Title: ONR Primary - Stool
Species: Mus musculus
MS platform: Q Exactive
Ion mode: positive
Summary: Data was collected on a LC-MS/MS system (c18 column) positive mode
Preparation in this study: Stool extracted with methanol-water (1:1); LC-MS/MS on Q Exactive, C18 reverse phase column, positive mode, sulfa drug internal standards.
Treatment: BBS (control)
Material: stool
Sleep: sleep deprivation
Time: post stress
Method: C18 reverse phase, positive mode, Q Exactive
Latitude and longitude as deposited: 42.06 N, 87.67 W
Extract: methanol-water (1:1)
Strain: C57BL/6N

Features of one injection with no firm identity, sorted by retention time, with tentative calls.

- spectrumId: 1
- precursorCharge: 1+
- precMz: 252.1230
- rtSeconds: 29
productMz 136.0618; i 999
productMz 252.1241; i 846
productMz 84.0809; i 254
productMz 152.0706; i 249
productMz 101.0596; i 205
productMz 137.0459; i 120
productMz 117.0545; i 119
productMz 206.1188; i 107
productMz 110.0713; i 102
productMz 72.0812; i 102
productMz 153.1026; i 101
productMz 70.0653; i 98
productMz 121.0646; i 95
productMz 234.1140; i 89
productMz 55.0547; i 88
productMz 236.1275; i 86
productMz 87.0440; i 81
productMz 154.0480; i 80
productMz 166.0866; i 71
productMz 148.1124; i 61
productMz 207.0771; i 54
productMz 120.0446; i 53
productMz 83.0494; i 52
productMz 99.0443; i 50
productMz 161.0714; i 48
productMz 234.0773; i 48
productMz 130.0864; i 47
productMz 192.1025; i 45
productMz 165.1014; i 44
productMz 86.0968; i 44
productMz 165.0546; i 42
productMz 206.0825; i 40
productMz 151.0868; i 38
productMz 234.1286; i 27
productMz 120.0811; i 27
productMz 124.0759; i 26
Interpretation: Ion C13H18NO4+, likely [M+H]+ of C13H17NO4; structure open.

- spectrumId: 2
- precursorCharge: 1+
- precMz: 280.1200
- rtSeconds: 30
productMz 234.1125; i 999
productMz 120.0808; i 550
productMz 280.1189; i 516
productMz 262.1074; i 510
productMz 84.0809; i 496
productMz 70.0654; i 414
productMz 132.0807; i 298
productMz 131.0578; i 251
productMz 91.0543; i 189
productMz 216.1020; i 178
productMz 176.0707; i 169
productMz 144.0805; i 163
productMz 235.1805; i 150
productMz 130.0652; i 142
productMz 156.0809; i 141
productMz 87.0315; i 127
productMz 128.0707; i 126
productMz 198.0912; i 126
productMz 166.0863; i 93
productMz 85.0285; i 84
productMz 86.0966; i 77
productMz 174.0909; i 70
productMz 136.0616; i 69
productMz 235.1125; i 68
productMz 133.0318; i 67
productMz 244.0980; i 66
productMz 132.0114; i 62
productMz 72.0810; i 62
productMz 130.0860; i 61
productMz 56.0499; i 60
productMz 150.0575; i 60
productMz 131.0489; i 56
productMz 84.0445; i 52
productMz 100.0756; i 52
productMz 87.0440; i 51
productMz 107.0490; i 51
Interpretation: Reads as metal adduct ion. Confidence 0.55.

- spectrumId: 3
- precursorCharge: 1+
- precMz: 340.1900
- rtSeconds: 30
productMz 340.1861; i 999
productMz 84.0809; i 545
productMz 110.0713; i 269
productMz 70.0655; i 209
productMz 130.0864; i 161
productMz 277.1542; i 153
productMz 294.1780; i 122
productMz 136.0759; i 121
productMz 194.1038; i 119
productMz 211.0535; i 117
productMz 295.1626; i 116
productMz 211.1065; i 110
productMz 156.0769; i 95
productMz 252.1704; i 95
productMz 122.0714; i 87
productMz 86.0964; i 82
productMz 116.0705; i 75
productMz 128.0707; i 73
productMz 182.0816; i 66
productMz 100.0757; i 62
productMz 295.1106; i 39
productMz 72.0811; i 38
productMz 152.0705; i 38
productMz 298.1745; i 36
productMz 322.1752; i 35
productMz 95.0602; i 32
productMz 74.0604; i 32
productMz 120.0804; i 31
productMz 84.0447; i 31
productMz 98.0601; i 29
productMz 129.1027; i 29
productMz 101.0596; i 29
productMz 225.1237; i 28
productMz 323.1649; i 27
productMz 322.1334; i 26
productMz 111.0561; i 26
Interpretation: Fragments with one fitting formula: 152.0705 C8H10NO2+, 136.0759 C8H10NO+, 130.0864 C6H12NO2+, 129.1027 C6H13N2O+, 128.0707 C6H10NO2+, 120.0804 C8H10N+, 116.0705 C5H10NO2+, 110.0713 C5H8N3+, 101.0596 C5H9O2+, 100.0757 C5H10NO+, 98.0601 C5H8NO+, 95.0602 C5H7N2+, 86.0964 C5H12N+, 84.0809 C5H10N+, 84.0447 C4H6NO+, 74.0604 C3H8NO+, 72.0811 C4H10N+, 70.0655 C4H8N+. Possible markers: 136.0759 (tyrosine immonium), 110.0713 (histidine immonium), 86.0964 (leucine or isoleucine immonium). Formula candidates: C13H30N3O5S+ (67% of fragment height). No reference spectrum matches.

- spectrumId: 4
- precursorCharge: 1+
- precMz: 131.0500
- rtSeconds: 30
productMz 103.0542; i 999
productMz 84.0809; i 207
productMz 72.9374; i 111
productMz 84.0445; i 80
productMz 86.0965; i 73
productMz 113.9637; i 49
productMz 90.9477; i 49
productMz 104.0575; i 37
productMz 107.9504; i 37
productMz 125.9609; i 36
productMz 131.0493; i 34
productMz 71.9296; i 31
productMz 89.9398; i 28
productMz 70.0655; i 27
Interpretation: Precursor loses CO to 103.0542. Fragments with one fitting formula: 103.0542 C8H7+, 84.0809 C5H10N+. Possible markers: 84.0809 (lysine or pipecolate immonium). Formula: undetermined. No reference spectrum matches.

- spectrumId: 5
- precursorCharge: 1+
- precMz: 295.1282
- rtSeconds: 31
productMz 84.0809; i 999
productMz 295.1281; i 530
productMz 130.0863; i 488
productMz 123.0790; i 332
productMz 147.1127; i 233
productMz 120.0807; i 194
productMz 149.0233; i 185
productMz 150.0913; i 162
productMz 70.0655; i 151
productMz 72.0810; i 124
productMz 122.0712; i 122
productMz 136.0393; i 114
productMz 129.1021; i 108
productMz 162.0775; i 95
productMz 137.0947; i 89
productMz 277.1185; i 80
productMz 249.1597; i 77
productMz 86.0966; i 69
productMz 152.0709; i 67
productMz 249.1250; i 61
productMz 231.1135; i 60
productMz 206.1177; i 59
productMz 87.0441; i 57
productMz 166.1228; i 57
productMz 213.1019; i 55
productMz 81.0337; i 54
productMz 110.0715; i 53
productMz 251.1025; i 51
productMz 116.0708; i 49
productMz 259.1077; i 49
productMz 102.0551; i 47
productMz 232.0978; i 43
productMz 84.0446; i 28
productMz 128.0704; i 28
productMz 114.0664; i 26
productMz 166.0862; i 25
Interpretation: Ion C14H19N2O5+, likely [M+H]+ of C14H18N2O5; structure open. Confidence 0.75.
Peak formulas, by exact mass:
- 295.1281 precursor
- 277.1185 C14H17N2O4+
- 259.1077 C14H15N2O3+
- 251.1025 C12H15N2O4+
- 232.0978 C13H14NO3+
- 231.1135 C13H15N2O2+
- 213.1019 C13H13N2O+
- 206.1177 C12H16NO2+
- 166.1228 C10H16NO+
- 152.0709 C8H10NO2+
- 150.0913 C9H12NO+
- 149.0233 C8H5O3+
- 147.1127 C6H15N2O2+
- 136.0393 C7H6NO2+
- 130.0863 C6H12NO2+
- 129.1021 C6H13N2O+
- 120.0807 C8H10N+
- 116.0708 C5H10NO2+
- 102.0551 C4H8NO2+
- 87.0441 C4H7O2+
- 86.0966 C5H12N+
- 84.0809 C5H10N+
- 81.0337 C5H5O+
- 72.0810 C4H10N+
- 70.0655 C4H8N+

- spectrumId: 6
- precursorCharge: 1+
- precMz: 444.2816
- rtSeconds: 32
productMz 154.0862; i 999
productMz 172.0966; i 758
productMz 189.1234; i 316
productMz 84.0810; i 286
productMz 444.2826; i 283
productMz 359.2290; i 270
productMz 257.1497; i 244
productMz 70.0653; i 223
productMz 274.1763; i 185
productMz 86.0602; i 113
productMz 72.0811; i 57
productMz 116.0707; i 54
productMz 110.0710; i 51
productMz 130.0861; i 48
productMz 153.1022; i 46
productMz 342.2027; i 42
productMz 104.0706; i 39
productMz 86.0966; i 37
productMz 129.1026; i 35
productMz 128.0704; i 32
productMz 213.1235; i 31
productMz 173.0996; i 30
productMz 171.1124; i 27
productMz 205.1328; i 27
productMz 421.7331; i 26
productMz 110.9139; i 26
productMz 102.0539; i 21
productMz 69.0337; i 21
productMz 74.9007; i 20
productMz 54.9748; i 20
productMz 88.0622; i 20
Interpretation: Fragments with one fitting formula: 154.0862 C8H12NO2+, 116.0707 C5H10NO2+, 110.0710 C5H8N3+, 86.0602 C4H8NO+, 84.0810 C5H10N+, 72.0811 C4H10N+, 70.0653 C4H8N+. Possible markers: 84.0810 (lysine or pipecolate immonium), 70.0653 (proline immonium). Formula candidates: C20H38N5O6+ (100% of fragment height). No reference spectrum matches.

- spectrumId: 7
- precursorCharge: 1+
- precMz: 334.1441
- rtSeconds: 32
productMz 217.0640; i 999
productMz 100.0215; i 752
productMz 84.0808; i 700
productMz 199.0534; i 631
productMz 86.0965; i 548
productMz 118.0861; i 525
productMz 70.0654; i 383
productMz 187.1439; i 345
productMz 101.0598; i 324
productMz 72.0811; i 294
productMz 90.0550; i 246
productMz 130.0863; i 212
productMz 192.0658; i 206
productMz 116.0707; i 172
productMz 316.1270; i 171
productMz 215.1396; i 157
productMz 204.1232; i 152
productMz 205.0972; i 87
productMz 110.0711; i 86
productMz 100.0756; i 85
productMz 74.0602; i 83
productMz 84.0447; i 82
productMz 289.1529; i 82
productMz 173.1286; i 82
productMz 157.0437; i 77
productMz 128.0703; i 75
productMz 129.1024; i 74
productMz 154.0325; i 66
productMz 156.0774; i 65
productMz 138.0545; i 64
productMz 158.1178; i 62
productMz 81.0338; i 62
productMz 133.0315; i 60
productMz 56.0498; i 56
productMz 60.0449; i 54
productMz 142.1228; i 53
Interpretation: Fragments with one fitting formula: 173.1286 C8H17N2O2+, 158.1178 C8H16NO2+, 142.1228 C8H16NO+, 130.0863 C6H12NO2+, 129.1024 C6H13N2O+, 118.0861 C5H12NO2+, 116.0707 C5H10NO2+, 110.0711 C5H8N3+, 101.0598 C5H9O2+, 100.0756 C5H10NO+, 90.0550 C3H8NO2+, 86.0965 C5H12N+, 84.0808 C5H10N+, 84.0447 C4H6NO+, 81.0338 C5H5O+, 74.0602 C3H8NO+, 72.0811 C4H10N+, 70.0654 C4H8N+, 60.0449 C2H6NO+, 56.0498 C3H6N+. Possible markers: 86.0965 (leucine or isoleucine immonium), 84.0808 (lysine or pipecolate immonium), 70.0654 (proline immonium). Formula: undetermined. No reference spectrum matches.

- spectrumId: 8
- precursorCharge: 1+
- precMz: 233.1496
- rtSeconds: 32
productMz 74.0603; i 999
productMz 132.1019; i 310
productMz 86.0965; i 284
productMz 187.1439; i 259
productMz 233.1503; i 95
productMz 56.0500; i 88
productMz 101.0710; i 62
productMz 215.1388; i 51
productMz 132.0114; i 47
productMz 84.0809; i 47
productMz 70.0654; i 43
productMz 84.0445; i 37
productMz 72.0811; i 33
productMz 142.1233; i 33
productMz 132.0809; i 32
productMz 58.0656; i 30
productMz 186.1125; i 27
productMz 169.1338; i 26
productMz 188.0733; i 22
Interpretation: Ion C10H21N2O4+, likely [M+H]+ of C10H20N2O4; structure open. Class: Carboxylic acids and derivatives. Confidence 0.98.
Possible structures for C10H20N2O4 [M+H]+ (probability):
- Threonylleucine, CC(C)CC(NC(=O)C(N)C(C)O)C(=O)O (30%)
- Thr-Ile, CCC(C)C(NC(=O)C(N)C(C)O)C(=O)O (10%)
- other (60%)
Peak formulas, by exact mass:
- 233.1503 precursor
- 215.1388 C10H19N2O3+
- 187.1439 C9H19N2O2+
- 132.1019 C6H14NO2+
- 101.0710 C4H9N2O+
- 86.0965 C5H12N+
- 84.0809 C5H10N+
- 74.0603 C3H8NO+
- 70.0654 C4H8N+
- 56.0500 C3H6N+

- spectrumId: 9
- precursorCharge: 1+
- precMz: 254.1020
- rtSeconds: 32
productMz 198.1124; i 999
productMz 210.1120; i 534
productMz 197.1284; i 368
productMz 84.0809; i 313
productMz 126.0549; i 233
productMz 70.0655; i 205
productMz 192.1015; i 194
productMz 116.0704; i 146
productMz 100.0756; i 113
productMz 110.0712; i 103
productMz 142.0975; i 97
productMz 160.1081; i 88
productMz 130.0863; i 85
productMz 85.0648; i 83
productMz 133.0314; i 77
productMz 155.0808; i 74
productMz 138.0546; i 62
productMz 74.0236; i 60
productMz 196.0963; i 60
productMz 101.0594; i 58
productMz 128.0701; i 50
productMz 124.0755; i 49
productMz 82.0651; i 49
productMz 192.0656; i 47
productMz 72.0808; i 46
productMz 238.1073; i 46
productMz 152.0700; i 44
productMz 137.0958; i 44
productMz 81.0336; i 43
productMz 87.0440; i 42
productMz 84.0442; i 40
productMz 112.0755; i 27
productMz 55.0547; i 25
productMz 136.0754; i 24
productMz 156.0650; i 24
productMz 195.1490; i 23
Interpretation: Ion formula probably C12H16NO5+. Confidence 0.53.
Peak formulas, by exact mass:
- 210.1120 C11H16NO3+
- 198.1124 C10H16NO3+
- 196.0963 C10H14NO3+
- 192.1015 C11H14NO2+
- 192.0656 C10H10NO3+
- 152.0700 C8H10NO2+
- 138.0546 C7H8NO2+
- 137.0958 C9H13O+
- 130.0863 C6H12NO2+
- 128.0701 C6H10NO2+
- 126.0549 C6H8NO2+
- 124.0755 C7H10NO+
- 116.0704 C5H10NO2+
- 101.0594 C5H9O2+
- 100.0756 C5H10NO+
- 87.0440 C4H7O2+
- 85.0648 C5H9O+
- 84.0809 C5H10N+
- 84.0442 C4H6NO+
- 82.0651 C5H8N+
- 81.0336 C5H5O+
- 74.0236 C2H4NO2+
- 72.0808 C4H10N+
- 70.0655 C4H8N+

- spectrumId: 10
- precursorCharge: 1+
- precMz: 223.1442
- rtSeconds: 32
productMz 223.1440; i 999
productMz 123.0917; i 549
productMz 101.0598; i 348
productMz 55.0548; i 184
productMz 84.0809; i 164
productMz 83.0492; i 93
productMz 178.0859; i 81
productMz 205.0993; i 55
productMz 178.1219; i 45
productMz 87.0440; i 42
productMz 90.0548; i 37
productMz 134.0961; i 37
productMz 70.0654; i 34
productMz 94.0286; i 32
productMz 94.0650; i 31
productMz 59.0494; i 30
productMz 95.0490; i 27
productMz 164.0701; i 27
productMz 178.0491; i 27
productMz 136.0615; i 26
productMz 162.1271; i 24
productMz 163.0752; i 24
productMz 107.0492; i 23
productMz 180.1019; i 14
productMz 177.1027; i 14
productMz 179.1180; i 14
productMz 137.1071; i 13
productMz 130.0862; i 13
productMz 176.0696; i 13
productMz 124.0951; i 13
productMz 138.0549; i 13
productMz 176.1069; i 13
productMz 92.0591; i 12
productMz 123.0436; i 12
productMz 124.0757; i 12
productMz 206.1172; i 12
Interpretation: Ion formula probably C12H19N2O2+. Confidence 0.64.
Peak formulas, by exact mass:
- 223.1440 precursor
- 178.1219 C11H16NO+
- 178.0859 C10H12NO2+
- 164.0701 C9H10NO2+
- 163.0752 C10H11O2+
- 162.1271 C11H16N+
- 134.0961 C9H12N+
- 123.0917 C7H11N2+
- 107.0492 C7H7O+
- 101.0598 C5H9O2+
- 95.0490 C6H7O+
- 94.0650 C6H8N+
- 94.0286 C5H4NO+
- 90.0548 C3H8NO2+
- 87.0440 C4H7O2+
- 84.0809 C5H10N+
- 83.0492 C5H7O+
- 70.0654 C4H8N+
- 59.0494 C3H7O+
- 55.0548 C4H7+

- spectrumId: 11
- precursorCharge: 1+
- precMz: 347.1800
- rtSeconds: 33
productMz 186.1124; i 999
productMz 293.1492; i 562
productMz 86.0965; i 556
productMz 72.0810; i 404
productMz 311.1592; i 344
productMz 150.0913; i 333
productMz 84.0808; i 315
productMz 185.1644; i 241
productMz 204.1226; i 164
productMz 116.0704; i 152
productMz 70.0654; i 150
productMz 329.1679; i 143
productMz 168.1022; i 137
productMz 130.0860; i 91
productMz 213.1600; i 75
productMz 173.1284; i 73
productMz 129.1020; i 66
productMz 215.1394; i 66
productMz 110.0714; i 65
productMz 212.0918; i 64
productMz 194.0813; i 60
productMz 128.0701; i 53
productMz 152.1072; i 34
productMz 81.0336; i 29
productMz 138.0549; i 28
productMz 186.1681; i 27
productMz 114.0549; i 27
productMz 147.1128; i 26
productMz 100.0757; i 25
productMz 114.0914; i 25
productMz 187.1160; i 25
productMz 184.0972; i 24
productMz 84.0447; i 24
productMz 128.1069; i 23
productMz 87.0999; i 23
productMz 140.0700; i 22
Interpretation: Ion C15H27N2O7+, likely [M+H]+ of C15H26N2O7; structure open. Class: Carboxylic acids and derivatives. Confidence 0.75.
Peak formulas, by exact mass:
- 311.1592 C15H23N2O5+
- 293.1492 C15H21N2O4+
- 215.1394 C10H19N2O3+
- 213.1600 C11H21N2O2+
- 212.0918 C10H14NO4+
- 204.1226 C9H18NO4+
- 186.1124 C9H16NO3+
- 185.1644 C10H21N2O+
- 173.1284 C8H17N2O2+
- 168.1022 C9H14NO2+
- 150.0913 C9H12NO+
- 130.0860 C6H12NO2+
- 129.1020 C6H13N2O+
- 128.0701 C6H10NO2+
- 116.0704 C5H10NO2+
- 86.0965 C5H12N+
- 84.0808 C5H10N+
- 72.0810 C4H10N+
- 70.0654 C4H8N+

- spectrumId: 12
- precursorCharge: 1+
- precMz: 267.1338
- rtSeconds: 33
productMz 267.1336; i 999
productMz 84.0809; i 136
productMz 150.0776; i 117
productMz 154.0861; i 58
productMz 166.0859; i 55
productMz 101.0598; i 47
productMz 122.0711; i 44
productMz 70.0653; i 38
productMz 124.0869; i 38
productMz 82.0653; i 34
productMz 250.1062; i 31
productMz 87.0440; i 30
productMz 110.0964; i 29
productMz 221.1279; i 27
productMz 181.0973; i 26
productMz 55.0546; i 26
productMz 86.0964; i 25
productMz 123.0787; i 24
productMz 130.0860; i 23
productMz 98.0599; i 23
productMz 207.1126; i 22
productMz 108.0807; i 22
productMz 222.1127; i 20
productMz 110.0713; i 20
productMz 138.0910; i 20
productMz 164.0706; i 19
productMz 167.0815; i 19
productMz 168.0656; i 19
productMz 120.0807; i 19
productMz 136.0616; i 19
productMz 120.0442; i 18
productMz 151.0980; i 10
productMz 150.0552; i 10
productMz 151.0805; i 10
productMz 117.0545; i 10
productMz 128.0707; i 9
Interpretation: Ion formula probably C13H19N2O4+. Confidence 0.69.
Peak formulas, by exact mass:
- 267.1336 precursor
- 250.1062 C13H16NO4+
- 222.1127 C12H16NO3+
- 221.1279 C12H17N2O2+
- 207.1126 C11H15N2O2+
- 181.0973 C9H13N2O2+
- 168.0656 C8H10NO3+
- 167.0815 C8H11N2O2+
- 166.0859 C9H12NO2+
- 164.0706 C9H10NO2+
- 154.0861 C8H12NO2+
- 150.0552 C8H8NO2+
- 138.0910 C8H12NO+
- 130.0860 C6H12NO2+
- 128.0707 C6H10NO2+
- 120.0807 C8H10N+
- 120.0442 C7H6NO+
- 117.0545 C5H9O3+
- 110.0964 C7H12N+
- 108.0807 C7H10N+
- 101.0598 C5H9O2+
- 98.0599 C5H8NO+
- 87.0440 C4H7O2+
- 86.0964 C5H12N+
- 84.0809 C5H10N+
- 82.0653 C5H8N+
- 70.0653 C4H8N+
- 55.0546 C4H7+

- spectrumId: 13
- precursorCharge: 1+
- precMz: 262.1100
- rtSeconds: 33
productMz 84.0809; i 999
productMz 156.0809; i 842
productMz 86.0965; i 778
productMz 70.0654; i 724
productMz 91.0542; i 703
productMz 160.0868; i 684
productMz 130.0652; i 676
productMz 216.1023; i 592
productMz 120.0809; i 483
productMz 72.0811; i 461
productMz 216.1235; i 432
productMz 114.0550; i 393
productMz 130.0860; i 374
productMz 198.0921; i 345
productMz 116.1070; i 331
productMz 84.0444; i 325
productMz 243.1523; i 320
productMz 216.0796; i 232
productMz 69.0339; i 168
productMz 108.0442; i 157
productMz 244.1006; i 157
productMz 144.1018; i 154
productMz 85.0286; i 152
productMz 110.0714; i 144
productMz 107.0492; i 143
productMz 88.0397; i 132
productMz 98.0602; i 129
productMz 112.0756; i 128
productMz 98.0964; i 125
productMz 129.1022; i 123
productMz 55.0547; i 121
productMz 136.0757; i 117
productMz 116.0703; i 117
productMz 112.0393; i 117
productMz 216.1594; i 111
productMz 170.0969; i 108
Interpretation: Formula candidates: C14H17ClN3+ (62% of fragment height); C11H20NO4S+ (77% of fragment height). Top candidate: [M+H]+ of C14H16ClN3. Assuming C14H17ClN3+: main product ions: 170.0969 C12H12N+, 160.0868 C9H10N3+, 156.0809 C11H10N+, 130.0652 C9H8N+, 120.0809 C8H10N+, 110.0714 C5H8N3+, 98.0964 C6H12N+, 91.0542 C7H7+, 86.0965 C5H12N+, 84.0809 C5H10N+, 72.0811 C4H10N+, 70.0654 C4H8N+, 55.0547 C4H7+. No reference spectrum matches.

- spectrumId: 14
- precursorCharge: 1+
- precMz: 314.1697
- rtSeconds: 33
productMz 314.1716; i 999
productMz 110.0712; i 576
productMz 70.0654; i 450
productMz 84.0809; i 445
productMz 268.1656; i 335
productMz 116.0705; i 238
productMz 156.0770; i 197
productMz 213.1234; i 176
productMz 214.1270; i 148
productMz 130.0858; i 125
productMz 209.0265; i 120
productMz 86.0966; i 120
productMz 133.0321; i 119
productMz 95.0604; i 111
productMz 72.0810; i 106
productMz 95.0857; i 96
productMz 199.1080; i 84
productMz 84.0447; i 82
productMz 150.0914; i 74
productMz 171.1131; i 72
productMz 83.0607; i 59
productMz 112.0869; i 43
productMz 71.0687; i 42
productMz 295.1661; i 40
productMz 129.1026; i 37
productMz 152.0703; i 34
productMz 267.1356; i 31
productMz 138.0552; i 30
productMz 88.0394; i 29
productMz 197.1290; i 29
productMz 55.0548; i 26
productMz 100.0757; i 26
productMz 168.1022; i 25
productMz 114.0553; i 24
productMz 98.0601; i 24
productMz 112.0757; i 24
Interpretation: Precursor loses CH2O2 to 268.1656. Fragments with one fitting formula: 171.1131 C8H15N2O2+, 150.0914 C9H12NO+, 138.0552 C7H8NO2+, 129.1026 C6H13N2O+, 116.0705 C5H10NO2+, 112.0869 C5H10N3+, 110.0712 C5H8N3+, 95.0857 C7H11+, 95.0604 C5H7N2+, 88.0394 C3H6NO2+, 86.0966 C5H12N+, 84.0809 C5H10N+, 84.0447 C4H6NO+, 83.0607 C4H7N2+, 72.0810 C4H10N+, 70.0654 C4H8N+. Possible markers: 110.0712 (histidine immonium), 86.0966 (leucine or isoleucine immonium), 84.0809 (lysine or pipecolate immonium). Formula candidates: C14H24N3O5+ (87% of fragment height). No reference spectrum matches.

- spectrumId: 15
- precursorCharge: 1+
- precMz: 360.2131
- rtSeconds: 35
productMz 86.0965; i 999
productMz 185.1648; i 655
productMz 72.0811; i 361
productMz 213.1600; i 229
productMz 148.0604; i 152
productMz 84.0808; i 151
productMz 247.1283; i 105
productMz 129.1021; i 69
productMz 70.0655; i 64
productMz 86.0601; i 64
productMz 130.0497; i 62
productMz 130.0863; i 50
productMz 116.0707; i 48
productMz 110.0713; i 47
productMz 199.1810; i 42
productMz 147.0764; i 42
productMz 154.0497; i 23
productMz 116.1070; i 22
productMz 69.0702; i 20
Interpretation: [M+H]+ of C16H29N3O6; a weak lead is Ile-Val-Glu, CCC(C)C(N)C(=O)NC(C(=O)NC(CCC(=O)O)C(=O)O)C(C)C or something close to it. Class: Polypeptides. Confidence 0.51.
Possible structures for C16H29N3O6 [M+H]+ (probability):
- Leu-Val-Glu, CC(C)CC(N)C(=O)NC(C(=O)NC(CCC(=O)O)C(=O)O)C(C)C (18%)
- Ile-Val-Glu, CCC(C)C(N)C(=O)NC(C(=O)NC(CCC(=O)O)C(=O)O)C(C)C (9%)
- Val-Leu-Glu, CC(C)CC(NC(=O)C(N)C(C)C)C(=O)NC(CCC(=O)O)C(=O)O (4%)
- other (69%)
Peak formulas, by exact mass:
- 247.1283 C10H19N2O5+
- 213.1600 C11H21N2O2+
- 199.1810 C11H23N2O+
- 185.1648 C10H21N2O+
- 148.0604 C5H10NO4+
- 147.0764 C5H11N2O3+
- 130.0863 C6H12NO2+
- 130.0497 C5H8NO3+
- 129.1021 C6H13N2O+
- 116.0707 C5H10NO2+
- 110.0713 C5H8N3+
- 86.0965 C5H12N+
- 86.0601 C4H8NO+
- 84.0808 C5H10N+
- 72.0811 C4H10N+
- 70.0655 C4H8N+

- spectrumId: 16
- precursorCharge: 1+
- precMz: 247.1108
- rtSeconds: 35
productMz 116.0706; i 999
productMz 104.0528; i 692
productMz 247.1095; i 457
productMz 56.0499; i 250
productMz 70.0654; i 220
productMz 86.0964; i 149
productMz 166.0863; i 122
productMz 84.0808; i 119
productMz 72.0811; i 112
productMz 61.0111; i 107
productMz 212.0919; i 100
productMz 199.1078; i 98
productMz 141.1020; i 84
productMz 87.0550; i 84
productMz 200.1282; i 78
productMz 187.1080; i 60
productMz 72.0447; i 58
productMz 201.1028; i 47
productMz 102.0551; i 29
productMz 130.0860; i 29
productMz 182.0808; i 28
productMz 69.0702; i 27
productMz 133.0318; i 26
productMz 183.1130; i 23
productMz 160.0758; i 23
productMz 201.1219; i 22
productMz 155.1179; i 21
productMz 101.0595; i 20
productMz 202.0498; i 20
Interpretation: [M+H]+ of C10H18N2O3S; a weak lead is Methionylproline, CSCCC(N)C(=O)N1CCCC1C(=O)O or something close to it. Class: Carboxylic acids and derivatives. Confidence 0.70.
Possible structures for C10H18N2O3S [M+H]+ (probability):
- Methionylproline, CSCCC(N)C(=O)N1CCCC1C(=O)O (70%)
- other (30%)
Peak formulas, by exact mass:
- 247.1095 precursor
- 200.1282 C10H18NO3+
- 199.1078 C9H15N2O3+
- 187.1080 C8H15N2O3+
- 166.0863 C9H12NO2+
- 141.1020 C7H13N2O+
- 116.0706 C5H10NO2+
- 104.0528 C4H10NS+
- 87.0550 C3H7N2O+
- 86.0964 C5H12N+
- 84.0808 C5H10N+
- 72.0811 C4H10N+
- 72.0447 C3H6NO+
- 70.0654 C4H8N+
- 61.0111 C2H5S+
- 56.0499 C3H6N+
